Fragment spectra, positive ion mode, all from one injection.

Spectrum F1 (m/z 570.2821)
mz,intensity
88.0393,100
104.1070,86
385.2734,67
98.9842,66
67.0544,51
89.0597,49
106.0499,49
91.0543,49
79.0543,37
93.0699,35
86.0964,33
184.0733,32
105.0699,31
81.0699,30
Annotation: A weak lead: LPS 22:6, C28H44NO9P, [M+H]+. It comes off at 3.2 min.
Peak assignments: 67.0544: C5H7+ | 79.0543: C6H7+ | 81.0699: C6H9+ | 86.0964: C5H12N+ | 88.0393: C3H6NO2+ | 89.0597: C4H9O2+ | 91.0543: C7H7+ | 93.0699: C7H9+ | 98.9842: H4O4P+ | 104.1070: C5H14NO+ | 105.0699: C8H9+ | 106.0499: C3H8NO3+ | 184.0733: C5H15NO4P+ | 385.2734: C25H37O3+

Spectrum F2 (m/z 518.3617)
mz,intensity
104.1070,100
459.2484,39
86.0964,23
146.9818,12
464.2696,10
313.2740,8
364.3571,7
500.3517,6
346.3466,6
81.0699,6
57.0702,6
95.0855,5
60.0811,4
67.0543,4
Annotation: A weak lead: LPC O-19:3, C27H52NO6P, [M+H]+. A better scan would help confirm this. It comes off at 3.2 min.
Peak assignments: 57.0702: C4H9+ | 60.0811: C3H10N+ | 67.0543: C5H7+ | 81.0699: C6H9+ | 86.0964: C5H12N+ | 95.0855: C7H11+ | 104.1070: C5H14NO+ | 313.2740: C19H37O3+ | 346.3466: C24H44N+ | 364.3571: C24H46NO+ | 500.3517: C27H51NO5P+

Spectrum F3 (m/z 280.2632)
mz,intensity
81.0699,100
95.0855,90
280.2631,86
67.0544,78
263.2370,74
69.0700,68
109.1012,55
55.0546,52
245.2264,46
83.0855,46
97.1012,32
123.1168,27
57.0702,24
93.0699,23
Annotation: A weak lead: FA 18:2 amide, C18H33NO, [M+H]+. It comes off at 3.2 min.
Peak assignments: 55.0546: C4H7+ | 57.0702: C4H9+ | 67.0544: C5H7+ | 69.0700: C5H9+ | 81.0699: C6H9+ | 83.0855: C6H11+ | 93.0699: C7H9+ | 95.0855: C7H11+ | 97.1012: C7H13+ | 109.1012: C8H13+ | 123.1168: C9H15+ | 245.2264: C18H29+ | 263.2370: C18H31O+ | 280.2631: C18H34NO+ precursor

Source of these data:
Organism or sample type: Mus musculus
Mass spectrometer: Q Exactive
This injection: setting: ileum; material: small intestine tissue; health: healthy; method: C8 reverse phase, positive mode, Q Exactive ddMS2; treatment: uninfected control; distance from anus: 15 cm; time: 12 days post infection
Dataset: Mice GIMap Small-Intestine Positive
